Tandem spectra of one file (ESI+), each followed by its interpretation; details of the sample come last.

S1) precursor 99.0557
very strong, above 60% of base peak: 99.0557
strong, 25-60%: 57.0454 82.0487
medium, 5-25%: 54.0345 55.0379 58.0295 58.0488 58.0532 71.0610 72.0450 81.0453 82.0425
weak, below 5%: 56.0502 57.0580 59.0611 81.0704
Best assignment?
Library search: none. No confident formula. Precursor loses HCN to 72.0450, CO to 71.0610, C2H2O to 57.0454, CH3NO to 54.0345. Fragments with one fitting formula: 81.0453 C4H5N2+, 72.0450 C3H6NO+, 71.0610 C3H7N2+. Observed at 23.2 min. CE 30.

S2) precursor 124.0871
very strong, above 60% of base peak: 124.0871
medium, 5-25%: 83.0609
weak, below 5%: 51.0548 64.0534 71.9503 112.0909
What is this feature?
Ion formula C6H10N3+; adduct and structure open. A better scan would help confirm this. Observed at 23.2 min. CE 30.

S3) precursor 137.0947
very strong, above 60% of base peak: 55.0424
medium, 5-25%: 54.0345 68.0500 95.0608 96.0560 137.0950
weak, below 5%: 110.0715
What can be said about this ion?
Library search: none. No confident formula. Fragments with one fitting formula: 96.0560 C4H6N3+, 95.0608 C5H7N2+, 68.0500 C4H6N+. Observed at 23.2 min. CE 30.

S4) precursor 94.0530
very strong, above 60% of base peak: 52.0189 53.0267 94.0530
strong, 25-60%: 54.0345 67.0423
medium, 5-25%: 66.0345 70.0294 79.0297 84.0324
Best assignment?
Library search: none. No confident formula. Precursor loses HCN to 67.0423. Fragments with one fitting formula: 79.0297 C4H3N2+, 66.0345 C4H4N+. Observed at 23.2 min. CE 30.

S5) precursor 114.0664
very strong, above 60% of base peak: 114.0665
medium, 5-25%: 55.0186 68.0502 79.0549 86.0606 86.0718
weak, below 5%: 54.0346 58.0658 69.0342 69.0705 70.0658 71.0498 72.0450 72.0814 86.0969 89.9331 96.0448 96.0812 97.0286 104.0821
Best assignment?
Ion formula probably C4H8N3O+. Possibly formed in the source. Observed at 23.2 min. CE 30.

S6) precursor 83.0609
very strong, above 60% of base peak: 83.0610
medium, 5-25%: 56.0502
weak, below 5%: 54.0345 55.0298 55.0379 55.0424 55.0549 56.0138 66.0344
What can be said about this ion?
Ion formula probably C4H7N2+. Observed at 23.2 min. CE 30.
Chance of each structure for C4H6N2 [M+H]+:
- Fomepizole, Cc1cn[nH]c1 0.31
- propanimidoyl cyanide, CCC(=N)C#N 0.07
- 4-methylimidazole, Cc1cnc[nH]1 0.06
- 2-Methylimidazole, Cc1ncc[nH]1 0.05
- not listed 0.51
Peak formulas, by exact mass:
- m/z 83.0610 C4H7N2+ precursor
- m/z 66.0344 C4H4N+
- m/z 56.0502 C3H6N+
- m/z 55.0298 C2H3N2+
- m/z 54.0345 C3H4N+

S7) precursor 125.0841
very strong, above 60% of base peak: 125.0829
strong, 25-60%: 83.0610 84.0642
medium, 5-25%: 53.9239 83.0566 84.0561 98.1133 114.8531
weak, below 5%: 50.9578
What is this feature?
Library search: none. No confident formula. Fragments with one fitting formula: 84.0561 C3H6N3+, 83.0610 C4H7N2+. The spectrum may be mixed. Observed at 23.2 min. CE 30.

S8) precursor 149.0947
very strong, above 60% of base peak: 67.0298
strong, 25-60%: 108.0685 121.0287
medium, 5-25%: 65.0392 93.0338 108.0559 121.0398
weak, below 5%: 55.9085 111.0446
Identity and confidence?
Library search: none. No confident formula. Fragments with one fitting formula: 108.0559 C5H6N3+, 93.0338 C6H5O+. The spectrum may be mixed. Observed at 23.2 min. CE 30.

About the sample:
Sample origin: Mus musculus
Acquired on: Thermo Q Exactive HF-X Orbitrap
Sample metadata: genotype: hepatic Pptc7 knockout; material: Liver; method: HILIC positive mode; treatment: fasting 18 h; extract: acetonitrile/methanol/water 4/4/2; chromatography: HILIC; Merck ZIC-HILIC (2.1x100 mm, 3.5 μm)
Title: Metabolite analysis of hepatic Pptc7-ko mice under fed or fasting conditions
